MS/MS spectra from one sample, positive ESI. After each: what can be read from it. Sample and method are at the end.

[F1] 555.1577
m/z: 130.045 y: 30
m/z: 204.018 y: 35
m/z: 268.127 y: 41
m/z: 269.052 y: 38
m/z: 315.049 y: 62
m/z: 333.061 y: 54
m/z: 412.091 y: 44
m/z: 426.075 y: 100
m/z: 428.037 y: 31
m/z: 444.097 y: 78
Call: Ranked ion formulas (unconfirmed): C23H31N4O8S2+ 0.11. It comes off at 1.7 min.

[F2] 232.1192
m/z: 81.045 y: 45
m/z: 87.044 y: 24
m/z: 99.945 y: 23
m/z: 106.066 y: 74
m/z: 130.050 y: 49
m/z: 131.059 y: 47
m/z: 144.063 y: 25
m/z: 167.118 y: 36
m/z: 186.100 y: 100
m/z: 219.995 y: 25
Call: Small ions: 87.044 C4H7O2+. It comes off at 1.8 min.

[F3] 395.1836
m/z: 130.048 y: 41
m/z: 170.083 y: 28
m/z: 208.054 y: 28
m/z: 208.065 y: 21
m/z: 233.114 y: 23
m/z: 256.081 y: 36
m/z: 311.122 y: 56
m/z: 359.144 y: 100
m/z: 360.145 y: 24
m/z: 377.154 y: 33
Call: Unknown. It comes off at 2.2 min.

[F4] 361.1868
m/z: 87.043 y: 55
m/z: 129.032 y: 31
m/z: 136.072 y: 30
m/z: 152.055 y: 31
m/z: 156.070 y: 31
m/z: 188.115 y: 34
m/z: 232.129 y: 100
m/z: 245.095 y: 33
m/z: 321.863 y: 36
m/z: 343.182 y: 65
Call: Small ions: 87.043 C4H7O2+. It comes off at 2.3 min.

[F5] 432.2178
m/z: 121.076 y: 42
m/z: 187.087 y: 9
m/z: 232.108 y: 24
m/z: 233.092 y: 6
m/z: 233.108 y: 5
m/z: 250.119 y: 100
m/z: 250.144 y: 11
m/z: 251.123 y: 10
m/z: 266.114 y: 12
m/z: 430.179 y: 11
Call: Ranked ion formulas (unconfirmed): C22H30N3O6+ 0.15. It comes off at 3.1 min.

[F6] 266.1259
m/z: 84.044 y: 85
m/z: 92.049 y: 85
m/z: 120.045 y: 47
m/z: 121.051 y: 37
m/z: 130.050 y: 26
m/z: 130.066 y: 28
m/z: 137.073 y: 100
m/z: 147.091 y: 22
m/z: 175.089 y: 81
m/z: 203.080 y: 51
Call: Unknown. It comes off at 3.2 min.

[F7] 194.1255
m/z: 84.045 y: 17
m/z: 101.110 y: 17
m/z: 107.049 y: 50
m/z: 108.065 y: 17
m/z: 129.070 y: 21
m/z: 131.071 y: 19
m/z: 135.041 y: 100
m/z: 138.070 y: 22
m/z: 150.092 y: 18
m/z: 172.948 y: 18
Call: Small ions: 84.045 C4H6NO+. It comes off at 3.6 min.

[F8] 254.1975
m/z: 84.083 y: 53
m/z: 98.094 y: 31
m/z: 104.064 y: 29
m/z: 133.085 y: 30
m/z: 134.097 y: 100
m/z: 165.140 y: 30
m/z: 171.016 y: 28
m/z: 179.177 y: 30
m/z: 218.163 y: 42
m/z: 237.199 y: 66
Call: Small ions: 165.140 C10H17N2+, 84.083 C5H10N+. It comes off at 4.4 min.

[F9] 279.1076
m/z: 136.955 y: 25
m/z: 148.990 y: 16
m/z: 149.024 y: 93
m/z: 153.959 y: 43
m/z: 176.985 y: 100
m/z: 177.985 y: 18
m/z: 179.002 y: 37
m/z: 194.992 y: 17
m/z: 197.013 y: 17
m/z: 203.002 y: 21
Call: Likely metal adduct ion. It comes off at 4.4 min.

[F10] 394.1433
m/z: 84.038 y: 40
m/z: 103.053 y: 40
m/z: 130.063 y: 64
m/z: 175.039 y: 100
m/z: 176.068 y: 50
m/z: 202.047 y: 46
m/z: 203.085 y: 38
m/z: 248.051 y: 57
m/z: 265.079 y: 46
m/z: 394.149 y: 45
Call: Ranked ion formulas (unconfirmed): C19H19F3N3O3+ 0.14. It comes off at 4.6 min.

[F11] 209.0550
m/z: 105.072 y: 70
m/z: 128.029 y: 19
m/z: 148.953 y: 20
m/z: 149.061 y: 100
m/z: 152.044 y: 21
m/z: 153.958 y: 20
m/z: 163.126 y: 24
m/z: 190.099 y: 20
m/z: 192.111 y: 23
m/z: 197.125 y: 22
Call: Ranked ion formulas (unconfirmed): C9H9N2O4+ 0.11. It comes off at 5.1 min.

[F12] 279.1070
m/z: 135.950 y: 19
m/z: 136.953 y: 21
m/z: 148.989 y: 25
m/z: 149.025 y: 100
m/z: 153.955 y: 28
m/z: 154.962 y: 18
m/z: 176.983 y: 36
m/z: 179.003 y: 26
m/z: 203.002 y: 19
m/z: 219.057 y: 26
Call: No annotation. It comes off at 5.4 min.

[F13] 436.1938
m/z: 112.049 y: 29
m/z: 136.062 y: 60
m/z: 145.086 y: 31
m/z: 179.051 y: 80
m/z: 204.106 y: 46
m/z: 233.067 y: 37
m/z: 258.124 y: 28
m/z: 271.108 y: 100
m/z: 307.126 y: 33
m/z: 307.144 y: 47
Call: Ranked ion formulas (unconfirmed): C21H30N3O5S+ 0.50. Top candidate: [M+H]+ of C21H29N3O5S. If C21H30N3O5S+: main product ions: 307.144 C19H19N2O2+, 271.108 C15H15N2O3+, 258.124 C14H16N3O2+, 204.106 C9H18NO2S+, 145.086 C7H13O3+, 136.062 C4H10NO4+, 112.049 C4H6N3O+. It comes off at 5.5 min.

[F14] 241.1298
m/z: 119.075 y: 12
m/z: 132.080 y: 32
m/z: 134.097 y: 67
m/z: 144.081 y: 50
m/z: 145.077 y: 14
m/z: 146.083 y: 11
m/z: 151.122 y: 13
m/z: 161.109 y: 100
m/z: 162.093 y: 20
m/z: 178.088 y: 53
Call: Not annotated. It comes off at 5.5 min.

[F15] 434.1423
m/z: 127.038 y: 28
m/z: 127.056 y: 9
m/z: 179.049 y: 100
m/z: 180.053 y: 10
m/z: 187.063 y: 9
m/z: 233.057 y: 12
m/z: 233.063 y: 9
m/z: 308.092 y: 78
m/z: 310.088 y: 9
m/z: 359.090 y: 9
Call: Ranked ion formulas (unconfirmed): C21H25NO7P+ 0.19. It comes off at 5.5 min.

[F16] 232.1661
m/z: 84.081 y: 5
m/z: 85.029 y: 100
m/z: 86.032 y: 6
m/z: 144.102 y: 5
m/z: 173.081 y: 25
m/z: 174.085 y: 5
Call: Ranked ion formulas (unconfirmed): C10H22N3O3+ 0.14. It comes off at 5.7 min.

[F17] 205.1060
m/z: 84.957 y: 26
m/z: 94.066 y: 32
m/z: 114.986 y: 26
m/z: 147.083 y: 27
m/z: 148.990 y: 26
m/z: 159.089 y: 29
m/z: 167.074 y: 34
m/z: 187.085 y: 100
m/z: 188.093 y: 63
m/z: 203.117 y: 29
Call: Small ions: 94.066 C6H8N+. It comes off at 5.7 min.

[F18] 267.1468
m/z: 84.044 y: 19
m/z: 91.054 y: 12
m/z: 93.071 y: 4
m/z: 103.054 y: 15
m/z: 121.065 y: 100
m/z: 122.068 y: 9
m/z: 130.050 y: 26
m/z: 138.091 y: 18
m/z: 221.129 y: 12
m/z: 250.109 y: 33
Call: Ranked ion formulas (unconfirmed): C12H19N4O3+ 0.30. It comes off at 5.8 min.

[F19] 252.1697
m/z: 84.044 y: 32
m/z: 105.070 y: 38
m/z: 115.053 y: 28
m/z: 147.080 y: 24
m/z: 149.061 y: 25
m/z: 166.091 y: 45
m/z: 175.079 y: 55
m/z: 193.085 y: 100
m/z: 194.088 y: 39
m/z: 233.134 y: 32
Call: No annotation. It comes off at 6.0 min.

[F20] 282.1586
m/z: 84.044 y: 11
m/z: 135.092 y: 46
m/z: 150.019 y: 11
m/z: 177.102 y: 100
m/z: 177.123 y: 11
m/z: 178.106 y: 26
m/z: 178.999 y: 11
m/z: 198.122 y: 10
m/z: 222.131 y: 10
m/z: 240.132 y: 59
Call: Unknown. It comes off at 6.2 min.

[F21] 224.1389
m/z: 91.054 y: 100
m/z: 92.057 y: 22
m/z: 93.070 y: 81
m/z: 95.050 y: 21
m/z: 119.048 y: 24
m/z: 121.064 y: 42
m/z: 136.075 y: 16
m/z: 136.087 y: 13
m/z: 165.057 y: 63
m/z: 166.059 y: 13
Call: Small ions: 93.070 C7H9+. It comes off at 6.4 min.

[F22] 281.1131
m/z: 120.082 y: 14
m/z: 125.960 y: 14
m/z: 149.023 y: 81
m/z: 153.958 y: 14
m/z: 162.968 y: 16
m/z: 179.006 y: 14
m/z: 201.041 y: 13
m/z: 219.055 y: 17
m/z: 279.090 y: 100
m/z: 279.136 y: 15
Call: Unknown. It comes off at 6.5 min.

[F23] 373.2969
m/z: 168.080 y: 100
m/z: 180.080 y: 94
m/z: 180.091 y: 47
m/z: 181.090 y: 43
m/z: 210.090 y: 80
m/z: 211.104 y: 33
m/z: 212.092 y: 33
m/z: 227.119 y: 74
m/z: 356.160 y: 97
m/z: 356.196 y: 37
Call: No confident match or formula. It comes off at 6.7 min.

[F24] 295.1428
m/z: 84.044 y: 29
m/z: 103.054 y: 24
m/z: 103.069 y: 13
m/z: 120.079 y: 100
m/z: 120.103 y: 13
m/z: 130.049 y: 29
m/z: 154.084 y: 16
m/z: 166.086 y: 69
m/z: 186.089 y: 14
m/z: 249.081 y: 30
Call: Small ions: 120.103 C5H14NO2+. It comes off at 6.7 min.

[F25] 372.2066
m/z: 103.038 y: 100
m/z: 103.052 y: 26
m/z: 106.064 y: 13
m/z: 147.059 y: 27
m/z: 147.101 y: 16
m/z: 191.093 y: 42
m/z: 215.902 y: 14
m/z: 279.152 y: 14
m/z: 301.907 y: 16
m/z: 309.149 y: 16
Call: Small ions: 103.038 C4H7O3+. It comes off at 7.1 min.

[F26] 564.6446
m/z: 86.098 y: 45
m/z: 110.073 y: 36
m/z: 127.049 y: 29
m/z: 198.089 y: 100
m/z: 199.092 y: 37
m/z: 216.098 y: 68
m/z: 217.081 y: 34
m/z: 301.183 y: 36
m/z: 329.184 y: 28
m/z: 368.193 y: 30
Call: Small ions: 86.098 C5H12N+. It comes off at 7.2 min.

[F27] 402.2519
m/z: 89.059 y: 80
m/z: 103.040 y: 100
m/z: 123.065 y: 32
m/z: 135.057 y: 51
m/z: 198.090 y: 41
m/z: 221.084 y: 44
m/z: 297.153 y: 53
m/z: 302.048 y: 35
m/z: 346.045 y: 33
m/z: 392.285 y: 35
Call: Small ions: 89.059 C4H9O2+. It comes off at 7.3 min.

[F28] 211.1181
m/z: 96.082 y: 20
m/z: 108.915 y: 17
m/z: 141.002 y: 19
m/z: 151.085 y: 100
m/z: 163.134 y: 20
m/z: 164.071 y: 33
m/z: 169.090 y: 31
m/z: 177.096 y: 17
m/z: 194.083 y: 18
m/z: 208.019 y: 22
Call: Ion formula probably C9H15N4O2+. This scan alone may not settle the call. Much of the strong signal is not assigned to this ion. It comes off at 7.5 min.

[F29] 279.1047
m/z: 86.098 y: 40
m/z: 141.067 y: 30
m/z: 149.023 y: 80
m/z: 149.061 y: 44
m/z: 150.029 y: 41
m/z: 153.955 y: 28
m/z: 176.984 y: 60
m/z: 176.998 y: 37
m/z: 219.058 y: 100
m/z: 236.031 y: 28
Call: Small ions: 86.098 C5H12N+. It comes off at 7.7 min.

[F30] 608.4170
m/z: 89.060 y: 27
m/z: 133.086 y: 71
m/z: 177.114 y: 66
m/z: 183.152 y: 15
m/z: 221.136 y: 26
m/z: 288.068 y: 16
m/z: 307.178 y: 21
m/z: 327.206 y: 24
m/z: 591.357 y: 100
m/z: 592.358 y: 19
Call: Small ions: 89.060 C4H9O2+. It comes off at 8.1 min.

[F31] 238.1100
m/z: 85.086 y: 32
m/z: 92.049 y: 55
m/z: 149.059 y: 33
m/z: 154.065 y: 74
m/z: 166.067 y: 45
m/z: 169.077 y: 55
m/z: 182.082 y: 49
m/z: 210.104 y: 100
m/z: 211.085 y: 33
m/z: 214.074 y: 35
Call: Precursor loses C6H10O4 to 92.049. It comes off at 8.2 min.

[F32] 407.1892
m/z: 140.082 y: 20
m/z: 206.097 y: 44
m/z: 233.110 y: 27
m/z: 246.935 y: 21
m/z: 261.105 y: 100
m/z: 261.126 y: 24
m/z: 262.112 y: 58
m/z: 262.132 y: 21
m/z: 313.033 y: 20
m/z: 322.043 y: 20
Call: Precursor loses C6H10O4 to 261.126. It comes off at 8.3 min.

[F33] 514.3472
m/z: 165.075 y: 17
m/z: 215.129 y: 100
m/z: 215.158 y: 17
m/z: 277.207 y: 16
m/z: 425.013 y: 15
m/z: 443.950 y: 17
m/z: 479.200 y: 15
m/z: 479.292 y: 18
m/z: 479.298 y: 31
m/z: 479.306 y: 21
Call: Precursor loses H2O + NH3 to 479.306. It comes off at 10.1 min.

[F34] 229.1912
m/z: 81.069 y: 34 ann: C6H9+
m/z: 93.073 y: 12
m/z: 95.086 y: 100 ann: C7H11+
m/z: 96.090 y: 13
m/z: 97.102 y: 10 ann: C7H13+
m/z: 109.102 y: 48 ann: C8H13+
m/z: 118.968 y: 10
m/z: 133.097 y: 20 ann: C5H13N2O2+ (C7H12 lost)
m/z: 173.100 y: 7
m/z: 175.148 y: 25
Call: Ion formula probably C12H25N2O2+. This scan alone may not settle the call. It comes off at 11.7 min.
